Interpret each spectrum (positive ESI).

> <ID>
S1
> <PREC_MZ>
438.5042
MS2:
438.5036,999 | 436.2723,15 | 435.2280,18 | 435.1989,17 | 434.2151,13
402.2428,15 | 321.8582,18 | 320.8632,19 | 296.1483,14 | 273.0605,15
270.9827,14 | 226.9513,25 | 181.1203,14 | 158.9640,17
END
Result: Tentative composition C30H64N+. A better scan would help confirm this. RT = 682 s

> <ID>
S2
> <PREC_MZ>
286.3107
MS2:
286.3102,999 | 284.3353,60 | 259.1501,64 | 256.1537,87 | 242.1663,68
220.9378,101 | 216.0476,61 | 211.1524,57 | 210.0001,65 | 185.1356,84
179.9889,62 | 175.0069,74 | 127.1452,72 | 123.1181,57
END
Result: Tentative composition C18H40NO+. A better scan would help confirm this. RT = 520 s

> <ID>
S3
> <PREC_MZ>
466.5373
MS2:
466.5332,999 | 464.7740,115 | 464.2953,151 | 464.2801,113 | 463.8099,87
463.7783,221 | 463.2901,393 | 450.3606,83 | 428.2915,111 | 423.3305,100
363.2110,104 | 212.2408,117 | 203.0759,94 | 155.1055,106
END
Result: Tentative composition C32H68N+. A better scan would help confirm this. Much of the strong signal is not assigned to this ion. RT = 613 s

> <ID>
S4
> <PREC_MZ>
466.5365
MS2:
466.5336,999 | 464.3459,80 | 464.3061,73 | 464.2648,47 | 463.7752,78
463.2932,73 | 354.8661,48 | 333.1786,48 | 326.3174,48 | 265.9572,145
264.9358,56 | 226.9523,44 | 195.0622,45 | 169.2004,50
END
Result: Tentative composition C32H68N+. A better scan would help confirm this. RT = 582 s

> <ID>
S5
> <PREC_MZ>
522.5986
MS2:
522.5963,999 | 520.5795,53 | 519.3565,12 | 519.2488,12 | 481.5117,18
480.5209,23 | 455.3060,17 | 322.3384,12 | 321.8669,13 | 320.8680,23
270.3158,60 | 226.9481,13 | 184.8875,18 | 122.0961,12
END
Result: Tentative composition C36H76N+. RT = 692 s

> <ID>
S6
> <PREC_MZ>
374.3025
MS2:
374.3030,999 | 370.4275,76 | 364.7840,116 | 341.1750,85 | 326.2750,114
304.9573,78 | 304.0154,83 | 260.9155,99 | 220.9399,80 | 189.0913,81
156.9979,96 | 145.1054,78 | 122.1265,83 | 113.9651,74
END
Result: Tentative composition C24H40NO2+. A better scan would help confirm this. RT = 451 s

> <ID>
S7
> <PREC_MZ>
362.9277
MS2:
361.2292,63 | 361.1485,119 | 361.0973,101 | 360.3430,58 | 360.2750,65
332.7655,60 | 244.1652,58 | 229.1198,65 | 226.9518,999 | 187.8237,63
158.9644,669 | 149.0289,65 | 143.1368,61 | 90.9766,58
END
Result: Reads as inorganic or metal-containing ion. RT = 689 s

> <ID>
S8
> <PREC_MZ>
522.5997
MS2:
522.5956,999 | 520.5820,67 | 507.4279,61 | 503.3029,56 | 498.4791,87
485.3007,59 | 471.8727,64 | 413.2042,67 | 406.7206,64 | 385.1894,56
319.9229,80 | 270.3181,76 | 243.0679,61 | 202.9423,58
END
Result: Tentative composition C36H76N+. A better scan would help confirm this. RT = 556 s

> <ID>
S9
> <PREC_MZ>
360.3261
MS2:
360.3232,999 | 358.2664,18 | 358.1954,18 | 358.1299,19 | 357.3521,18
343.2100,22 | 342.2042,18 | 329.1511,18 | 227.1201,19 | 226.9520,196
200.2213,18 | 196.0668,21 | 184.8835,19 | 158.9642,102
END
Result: Tentative composition C22H43NNaO+. Another ion of the same compound would help confirm this. RT = 608 s

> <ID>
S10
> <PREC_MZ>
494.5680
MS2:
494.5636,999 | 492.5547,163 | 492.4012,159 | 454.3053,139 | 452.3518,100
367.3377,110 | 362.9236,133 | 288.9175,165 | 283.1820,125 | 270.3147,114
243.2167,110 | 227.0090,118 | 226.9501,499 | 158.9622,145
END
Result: Tentative composition C34H72N+. A better scan would help confirm this. RT = 634 s

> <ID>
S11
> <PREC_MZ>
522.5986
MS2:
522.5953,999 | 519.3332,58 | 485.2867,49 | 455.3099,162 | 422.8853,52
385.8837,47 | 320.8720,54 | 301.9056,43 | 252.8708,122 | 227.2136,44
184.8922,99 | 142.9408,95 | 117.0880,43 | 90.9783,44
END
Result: Tentative composition C36H76N+. A better scan would help confirm this. RT = 661 s

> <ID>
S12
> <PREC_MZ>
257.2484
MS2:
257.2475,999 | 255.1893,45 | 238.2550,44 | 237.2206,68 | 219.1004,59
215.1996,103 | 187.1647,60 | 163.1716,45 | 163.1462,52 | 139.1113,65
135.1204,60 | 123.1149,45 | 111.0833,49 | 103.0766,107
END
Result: Tentative composition C16H33O2+. RT = 526 s

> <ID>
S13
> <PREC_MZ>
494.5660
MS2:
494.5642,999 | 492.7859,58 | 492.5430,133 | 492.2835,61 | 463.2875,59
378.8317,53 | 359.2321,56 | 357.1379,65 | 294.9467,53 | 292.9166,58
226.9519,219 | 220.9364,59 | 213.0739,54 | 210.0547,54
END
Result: Tentative composition C34H72N+. A better scan would help confirm this. RT = 571 s

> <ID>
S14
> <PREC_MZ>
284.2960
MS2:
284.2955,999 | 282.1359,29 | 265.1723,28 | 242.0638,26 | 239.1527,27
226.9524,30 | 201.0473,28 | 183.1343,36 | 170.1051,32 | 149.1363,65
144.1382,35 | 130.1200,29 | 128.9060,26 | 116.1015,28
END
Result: Tentative composition C18H38NO+. A better scan would help confirm this. RT = 537 s

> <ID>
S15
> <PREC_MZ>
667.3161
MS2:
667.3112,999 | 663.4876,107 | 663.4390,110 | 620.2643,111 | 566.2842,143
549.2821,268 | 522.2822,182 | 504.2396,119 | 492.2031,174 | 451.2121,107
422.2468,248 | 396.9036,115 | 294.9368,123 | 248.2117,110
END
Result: Tentative composition C38H43N4O7+. A better scan would help confirm this. RT = 594 s

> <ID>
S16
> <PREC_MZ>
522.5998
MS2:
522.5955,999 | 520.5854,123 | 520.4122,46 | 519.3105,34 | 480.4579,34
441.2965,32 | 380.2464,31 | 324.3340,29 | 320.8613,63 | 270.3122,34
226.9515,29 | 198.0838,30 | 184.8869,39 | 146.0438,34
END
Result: Tentative composition C36H76N+. A better scan would help confirm this. RT = 618 s

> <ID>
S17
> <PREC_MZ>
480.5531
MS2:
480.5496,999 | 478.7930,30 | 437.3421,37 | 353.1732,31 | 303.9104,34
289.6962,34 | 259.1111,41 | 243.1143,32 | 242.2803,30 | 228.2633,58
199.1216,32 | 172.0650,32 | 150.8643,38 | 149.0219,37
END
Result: Tentative composition C33H70N+. A better scan would help confirm this. RT = 623 s

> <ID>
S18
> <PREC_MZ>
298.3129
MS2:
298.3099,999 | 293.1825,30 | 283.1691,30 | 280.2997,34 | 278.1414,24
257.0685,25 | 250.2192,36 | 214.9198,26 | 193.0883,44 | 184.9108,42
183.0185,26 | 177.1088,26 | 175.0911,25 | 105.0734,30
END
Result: Tentative composition C19H40NO+. A better scan would help confirm this. RT = 592 s

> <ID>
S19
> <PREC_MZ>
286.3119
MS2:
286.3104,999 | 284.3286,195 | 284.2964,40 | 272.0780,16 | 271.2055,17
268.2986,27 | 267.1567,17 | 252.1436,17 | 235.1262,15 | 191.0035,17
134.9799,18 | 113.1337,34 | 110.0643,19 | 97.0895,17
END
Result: Composition C18H40NO+; not identified further. A better scan would help confirm this. RT = 425 s

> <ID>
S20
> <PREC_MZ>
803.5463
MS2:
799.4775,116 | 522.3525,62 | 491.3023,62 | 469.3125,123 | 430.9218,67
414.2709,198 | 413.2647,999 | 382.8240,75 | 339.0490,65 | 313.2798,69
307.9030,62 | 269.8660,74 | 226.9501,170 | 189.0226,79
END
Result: Composition C48H76NaO8+; not identified further. A better scan would help confirm this. RT = 608 s

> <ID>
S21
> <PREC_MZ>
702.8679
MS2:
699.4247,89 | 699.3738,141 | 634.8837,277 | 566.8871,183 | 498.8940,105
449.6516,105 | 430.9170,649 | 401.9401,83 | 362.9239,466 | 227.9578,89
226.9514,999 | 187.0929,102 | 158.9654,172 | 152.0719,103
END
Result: Probably not a sample metabolite as such: salt cluster ion, C10H6O16F6Na9+. A better scan would help confirm this. RT = 652 s

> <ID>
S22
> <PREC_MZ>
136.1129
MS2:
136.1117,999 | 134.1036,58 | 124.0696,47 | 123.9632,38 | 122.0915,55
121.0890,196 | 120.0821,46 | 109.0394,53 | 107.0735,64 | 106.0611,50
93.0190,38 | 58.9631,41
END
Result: Tentative composition C9H14N+. RT = 672 s

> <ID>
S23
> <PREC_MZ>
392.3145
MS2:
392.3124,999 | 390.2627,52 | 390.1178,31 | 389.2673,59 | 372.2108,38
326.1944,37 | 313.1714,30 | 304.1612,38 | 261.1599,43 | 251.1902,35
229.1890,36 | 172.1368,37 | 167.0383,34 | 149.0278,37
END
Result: Tentative composition C22H43NNaO3+. Another ion of the same compound would help confirm this. RT = 428 s

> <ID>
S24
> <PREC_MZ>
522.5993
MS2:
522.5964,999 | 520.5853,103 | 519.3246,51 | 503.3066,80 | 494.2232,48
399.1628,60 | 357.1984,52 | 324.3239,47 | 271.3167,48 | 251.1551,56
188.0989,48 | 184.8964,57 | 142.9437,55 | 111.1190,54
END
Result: Tentative composition C36H76N+. RT = 588 s

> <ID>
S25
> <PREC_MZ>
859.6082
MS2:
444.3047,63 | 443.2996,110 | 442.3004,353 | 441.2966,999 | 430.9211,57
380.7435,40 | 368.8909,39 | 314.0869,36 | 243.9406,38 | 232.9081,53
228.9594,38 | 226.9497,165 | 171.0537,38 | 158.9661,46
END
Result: Composition C52H84NaO8+; not identified further. A better scan would help confirm this. RT = 636 s

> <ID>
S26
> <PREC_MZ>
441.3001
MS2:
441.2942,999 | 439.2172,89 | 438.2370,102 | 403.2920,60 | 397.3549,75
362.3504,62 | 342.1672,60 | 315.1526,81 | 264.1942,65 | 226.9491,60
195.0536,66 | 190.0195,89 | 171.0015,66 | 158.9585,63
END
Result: Tentative composition C26H42NaO4+. A better scan would help confirm this. RT = 631 s

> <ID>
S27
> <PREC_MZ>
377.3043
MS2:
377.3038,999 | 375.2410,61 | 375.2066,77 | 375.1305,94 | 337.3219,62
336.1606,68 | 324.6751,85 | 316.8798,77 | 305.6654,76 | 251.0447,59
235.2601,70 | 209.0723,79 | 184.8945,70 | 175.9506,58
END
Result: Tentative composition C22H42NaO3+. Another ion of the same compound would help confirm this. RT = 490 s

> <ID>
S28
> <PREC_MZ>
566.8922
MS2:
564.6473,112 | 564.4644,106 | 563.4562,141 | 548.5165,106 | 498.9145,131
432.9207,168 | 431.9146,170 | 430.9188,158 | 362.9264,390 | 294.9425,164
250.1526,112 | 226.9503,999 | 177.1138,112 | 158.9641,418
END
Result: Reads as inorganic or metal-containing ion. A better scan would help confirm this. RT = 629 s

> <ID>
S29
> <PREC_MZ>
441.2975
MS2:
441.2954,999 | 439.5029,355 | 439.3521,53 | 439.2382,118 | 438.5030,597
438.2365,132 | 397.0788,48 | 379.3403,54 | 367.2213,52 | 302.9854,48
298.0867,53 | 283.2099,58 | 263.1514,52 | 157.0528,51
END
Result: Tentative composition C26H42NaO4+. A better scan would help confirm this. RT = 688 s

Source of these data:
Species: Cyanobacteria
Instrument: maXis
Preparation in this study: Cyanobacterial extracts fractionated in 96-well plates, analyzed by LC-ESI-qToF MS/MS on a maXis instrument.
Method: LC-ESI-qToF MS/MS, maXis
Project: Cyanobacteria
Repository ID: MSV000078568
